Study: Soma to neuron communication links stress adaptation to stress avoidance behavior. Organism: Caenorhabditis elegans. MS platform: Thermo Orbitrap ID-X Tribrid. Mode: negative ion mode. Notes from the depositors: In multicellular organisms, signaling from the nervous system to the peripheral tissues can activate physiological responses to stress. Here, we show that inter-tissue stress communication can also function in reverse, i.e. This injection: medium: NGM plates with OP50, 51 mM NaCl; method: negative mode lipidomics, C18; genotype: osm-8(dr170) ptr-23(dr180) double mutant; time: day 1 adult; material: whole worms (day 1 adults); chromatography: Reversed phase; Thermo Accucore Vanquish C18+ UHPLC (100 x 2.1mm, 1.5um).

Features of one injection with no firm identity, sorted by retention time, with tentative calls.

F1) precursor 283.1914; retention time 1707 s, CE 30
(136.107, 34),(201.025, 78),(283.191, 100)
The ion is C16H27O4-. A better scan would help confirm this. The spectrum may be mixed.

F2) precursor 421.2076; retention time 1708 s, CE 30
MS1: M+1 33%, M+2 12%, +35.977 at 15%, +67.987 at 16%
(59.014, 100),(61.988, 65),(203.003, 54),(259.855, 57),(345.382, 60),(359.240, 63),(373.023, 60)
Best ion formula, uncertain: C19H33O10-. A better scan would help confirm this. Some main peaks are unassigned, so the spectrum may be mixed.

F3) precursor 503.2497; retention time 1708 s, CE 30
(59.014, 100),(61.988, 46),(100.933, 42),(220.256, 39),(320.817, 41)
Best ion formula, uncertain: C24H39O11-. This ion alone may not settle the call. Some main peaks are unassigned, so the spectrum may be mixed. The spectrum may be mixed.

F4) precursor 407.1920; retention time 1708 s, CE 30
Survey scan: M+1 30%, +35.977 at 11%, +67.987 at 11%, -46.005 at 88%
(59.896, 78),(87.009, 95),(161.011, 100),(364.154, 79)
Best ion formula, uncertain: C18H31O10-. Some main peaks are unassigned, so the spectrum may be mixed.

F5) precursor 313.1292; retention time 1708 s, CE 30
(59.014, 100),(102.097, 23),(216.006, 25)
Best ion formula, uncertain: C15H21O7-. The spectrum may be mixed.
Peak formulas, by exact mass: m/z 59.014 C2H3O2-

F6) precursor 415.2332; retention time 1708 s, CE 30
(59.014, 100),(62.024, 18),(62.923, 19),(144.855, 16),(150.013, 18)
Best ion formula, uncertain: C21H35O8-. The spectrum may be mixed.
Peak formulas, by exact mass: m/z 59.014 C2H3O2-

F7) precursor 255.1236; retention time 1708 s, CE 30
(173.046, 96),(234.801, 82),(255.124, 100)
Best ion formula, uncertain: C13H19O5-. A better scan would help confirm this. The spectrum may be mixed.
Peak formulas, by exact mass: m/z 173.046 C7H9O5- (loss of C6H10); m/z 255.124 C13H19O5- (precursor)

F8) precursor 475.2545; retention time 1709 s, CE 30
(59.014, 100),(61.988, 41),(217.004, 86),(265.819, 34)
The ion is C23H39O10-. This ion alone may not settle the call. Some main peaks are unassigned, so the spectrum may be mixed. The spectrum may be mixed.

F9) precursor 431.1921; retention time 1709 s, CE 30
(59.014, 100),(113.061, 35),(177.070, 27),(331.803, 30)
Best ion formula, uncertain: C20H31O10-. The spectrum may be mixed.
Peak formulas, by exact mass: m/z 59.014 C2H3O2-; m/z 113.061 C6H9O2-

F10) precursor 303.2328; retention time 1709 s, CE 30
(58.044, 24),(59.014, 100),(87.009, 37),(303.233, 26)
Best ion formula, uncertain: C20H31O2-. A better scan would help confirm this. The spectrum may be mixed.
Peak formulas, by exact mass: m/z 59.014 C2H3O2-; m/z 303.233 C20H31O2- (precursor)

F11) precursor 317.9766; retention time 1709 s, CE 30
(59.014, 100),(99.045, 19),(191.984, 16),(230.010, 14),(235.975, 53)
Likely salt cluster ion: C6H11NO8PNaK-. A better scan would help confirm this. The spectrum may be mixed.

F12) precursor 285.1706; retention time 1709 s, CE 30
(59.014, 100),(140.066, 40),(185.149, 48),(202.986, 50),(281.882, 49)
Best ion formula, uncertain: C15H25O5-. The spectrum may be mixed.

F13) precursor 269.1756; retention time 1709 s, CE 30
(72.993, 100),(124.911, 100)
Best ion formula, uncertain: C15H25O4-. A better scan would help confirm this. The spectrum may be mixed.
Peak formulas, by exact mass: m/z 72.993 C2HO3- (loss of C13H24O)

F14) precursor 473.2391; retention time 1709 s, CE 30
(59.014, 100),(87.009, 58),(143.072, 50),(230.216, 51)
Best ion formula, uncertain: C23H37O10-. A better scan would help confirm this. The spectrum may be mixed.
Peak formulas, by exact mass: m/z 59.014 C2H3O2-; m/z 87.009 C3H3O3-; m/z 143.072 C7H11O3-

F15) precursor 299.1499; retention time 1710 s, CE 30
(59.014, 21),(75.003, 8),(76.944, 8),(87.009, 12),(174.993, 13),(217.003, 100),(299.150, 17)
Best ion formula, uncertain: C15H23O6-. This ion alone may not settle the call. Some main peaks are unassigned, so the spectrum may be mixed. The spectrum may be mixed.

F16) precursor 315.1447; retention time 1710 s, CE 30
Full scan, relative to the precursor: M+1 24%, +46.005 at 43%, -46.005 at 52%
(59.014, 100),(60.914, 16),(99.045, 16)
Best ion formula, uncertain: C15H23O7-.
Peak formulas, by exact mass: m/z 59.014 C2H3O2-; m/z 99.045 C5H7O2-

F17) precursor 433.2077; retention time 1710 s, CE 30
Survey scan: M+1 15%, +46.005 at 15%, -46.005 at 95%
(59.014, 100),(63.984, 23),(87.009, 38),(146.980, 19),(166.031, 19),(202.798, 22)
The ion is C20H33O10-. A better scan would help confirm this.
Peak formulas, by exact mass: m/z 59.014 C2H3O2-; m/z 87.009 C3H3O3-

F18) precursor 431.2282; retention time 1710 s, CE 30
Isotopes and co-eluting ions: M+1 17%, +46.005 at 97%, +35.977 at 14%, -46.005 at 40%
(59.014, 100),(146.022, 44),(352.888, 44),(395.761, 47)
The ion is C21H35O9-. A better scan would help confirm this.
Peak formulas, by exact mass: m/z 59.014 C2H3O2-

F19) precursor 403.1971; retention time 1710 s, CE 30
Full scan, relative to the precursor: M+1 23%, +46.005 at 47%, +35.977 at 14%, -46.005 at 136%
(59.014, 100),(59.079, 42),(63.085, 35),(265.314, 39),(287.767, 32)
The ion is C19H31O9-. A better scan would help confirm this. Some main peaks are unassigned, so the spectrum may be mixed.
